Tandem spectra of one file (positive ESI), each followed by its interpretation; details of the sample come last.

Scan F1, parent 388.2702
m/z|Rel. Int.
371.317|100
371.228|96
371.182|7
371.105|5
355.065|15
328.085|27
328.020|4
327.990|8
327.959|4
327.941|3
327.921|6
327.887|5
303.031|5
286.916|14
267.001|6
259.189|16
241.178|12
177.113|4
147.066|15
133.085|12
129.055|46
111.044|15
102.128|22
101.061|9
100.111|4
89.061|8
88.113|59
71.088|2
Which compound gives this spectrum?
Low-mass fragments fit 102.128 C6H16N+, 101.061 C5H9O2+, 89.061 C4H9O2+, 88.113 C5H14N+. Elutes at 942 s.

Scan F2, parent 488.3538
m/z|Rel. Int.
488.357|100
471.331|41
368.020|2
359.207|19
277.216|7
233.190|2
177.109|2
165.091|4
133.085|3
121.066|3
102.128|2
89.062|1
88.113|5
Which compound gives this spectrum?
Losses from the precursor: NH3 to 471.331. Low-mass fragments fit 102.128 C6H16N+, 88.113 C5H14N+. Elutes at 1060 s.

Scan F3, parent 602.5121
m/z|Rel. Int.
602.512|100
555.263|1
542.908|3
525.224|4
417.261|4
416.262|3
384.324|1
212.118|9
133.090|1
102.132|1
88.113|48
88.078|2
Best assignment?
Formula candidates: C38H68NO4+ (score 0.23, explains 50%). Low-mass fragments fit 88.113 C5H14N+. Elutes at 1042 s.

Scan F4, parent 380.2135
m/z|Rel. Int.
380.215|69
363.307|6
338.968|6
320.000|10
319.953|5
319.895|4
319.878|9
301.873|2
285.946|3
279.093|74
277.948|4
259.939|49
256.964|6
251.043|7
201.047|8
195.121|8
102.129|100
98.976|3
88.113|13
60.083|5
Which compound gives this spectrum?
Low-mass fragments fit 102.129 C6H16N+, 88.113 C5H14N+. Elutes at 937 s.

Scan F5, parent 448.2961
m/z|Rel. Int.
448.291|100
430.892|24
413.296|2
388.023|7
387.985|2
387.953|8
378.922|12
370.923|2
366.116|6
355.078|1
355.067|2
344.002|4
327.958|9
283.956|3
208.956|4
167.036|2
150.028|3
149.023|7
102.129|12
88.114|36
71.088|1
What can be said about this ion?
Low-mass fragments fit 102.129 C6H16N+, 88.114 C5H14N+. Elutes at 877 s.

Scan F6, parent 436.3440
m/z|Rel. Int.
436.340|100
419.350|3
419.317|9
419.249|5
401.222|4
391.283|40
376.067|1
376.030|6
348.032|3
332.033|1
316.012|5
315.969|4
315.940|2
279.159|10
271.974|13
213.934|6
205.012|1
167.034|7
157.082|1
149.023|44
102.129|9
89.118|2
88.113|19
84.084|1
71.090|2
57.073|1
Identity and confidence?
Losses from the precursor: NH3 to 419.317. Low-mass fragments fit 102.129 C6H16N+, 88.113 C5H14N+. Elutes at 948 s.

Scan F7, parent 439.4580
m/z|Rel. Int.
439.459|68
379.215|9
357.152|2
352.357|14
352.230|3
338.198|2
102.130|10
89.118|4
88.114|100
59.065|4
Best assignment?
Formula candidates: C28H59N2O+ (score 0.10, explains 46%). Low-mass fragments fit 88.114 C5H14N+. Elutes at 997 s.

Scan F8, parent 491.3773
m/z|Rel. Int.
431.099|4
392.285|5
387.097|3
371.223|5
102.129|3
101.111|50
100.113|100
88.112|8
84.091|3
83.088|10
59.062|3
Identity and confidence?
Low-mass fragments fit 100.113 C6H14N+, 88.112 C5H14N+. Elutes at 825 s.

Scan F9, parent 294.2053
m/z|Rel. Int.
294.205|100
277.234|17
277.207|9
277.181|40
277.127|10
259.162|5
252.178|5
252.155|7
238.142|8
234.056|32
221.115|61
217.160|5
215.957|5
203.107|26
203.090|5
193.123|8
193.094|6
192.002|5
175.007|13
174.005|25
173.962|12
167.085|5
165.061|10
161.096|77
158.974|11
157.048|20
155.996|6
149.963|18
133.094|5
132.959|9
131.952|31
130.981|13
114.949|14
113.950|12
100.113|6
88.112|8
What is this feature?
The ion is C17H28NO3+. Elutes at 1113 s.

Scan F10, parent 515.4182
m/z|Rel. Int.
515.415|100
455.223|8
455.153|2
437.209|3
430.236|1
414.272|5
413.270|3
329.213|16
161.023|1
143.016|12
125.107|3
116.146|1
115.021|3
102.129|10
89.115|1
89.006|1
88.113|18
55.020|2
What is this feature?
Low-mass fragments fit 102.129 C6H16N+, 88.113 C5H14N+. Elutes at 1027 s.

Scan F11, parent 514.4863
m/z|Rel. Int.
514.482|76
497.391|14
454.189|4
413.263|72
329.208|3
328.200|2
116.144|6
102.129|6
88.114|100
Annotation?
Low-mass fragments fit 116.144 C7H18N+, 102.129 C6H16N+, 88.114 C5H14N+. Elutes at 837 s.

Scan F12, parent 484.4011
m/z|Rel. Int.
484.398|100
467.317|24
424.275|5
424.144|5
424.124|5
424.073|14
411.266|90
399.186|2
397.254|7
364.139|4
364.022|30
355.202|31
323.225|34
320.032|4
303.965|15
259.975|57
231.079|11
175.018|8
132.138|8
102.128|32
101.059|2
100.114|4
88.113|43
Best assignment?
Low-mass fragments fit 132.138 C7H18NO+, 102.128 C6H16N+, 88.113 C5H14N+. Elutes at 977 s.

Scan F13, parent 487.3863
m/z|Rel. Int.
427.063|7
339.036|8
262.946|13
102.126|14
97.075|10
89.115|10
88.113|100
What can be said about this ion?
Formula candidates: C30H51N2O3+ (score 0.11, explains 45%). Low-mass fragments fit 88.113 C5H14N+. Elutes at 1017 s.

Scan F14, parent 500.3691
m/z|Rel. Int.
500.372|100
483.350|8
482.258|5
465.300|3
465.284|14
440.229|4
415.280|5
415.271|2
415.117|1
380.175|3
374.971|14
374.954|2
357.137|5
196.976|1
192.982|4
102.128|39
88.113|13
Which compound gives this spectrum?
Low-mass fragments fit 102.128 C6H16N+, 88.113 C5H14N+. Elutes at 797 s.

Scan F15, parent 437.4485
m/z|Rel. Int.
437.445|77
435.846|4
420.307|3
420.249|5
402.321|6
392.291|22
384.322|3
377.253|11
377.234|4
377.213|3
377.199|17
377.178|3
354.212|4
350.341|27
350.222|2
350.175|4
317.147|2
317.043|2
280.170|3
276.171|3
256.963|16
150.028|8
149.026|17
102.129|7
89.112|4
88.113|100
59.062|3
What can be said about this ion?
Formula candidates: C28H57N2O+ (score 0.15, explains 38%). Low-mass fragments fit 102.129 C6H16N+, 88.113 C5H14N+. Elutes at 927 s.

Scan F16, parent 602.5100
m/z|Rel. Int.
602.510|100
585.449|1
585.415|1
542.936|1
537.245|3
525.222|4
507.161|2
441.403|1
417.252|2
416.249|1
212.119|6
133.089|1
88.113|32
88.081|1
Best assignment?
Formula candidates: C38H68NO4+ (score 0.26, explains 44%). Low-mass fragments fit 88.113 C5H14N+. Elutes at 717 s.

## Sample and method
Run details: run type: standard; material: lipid standards
Data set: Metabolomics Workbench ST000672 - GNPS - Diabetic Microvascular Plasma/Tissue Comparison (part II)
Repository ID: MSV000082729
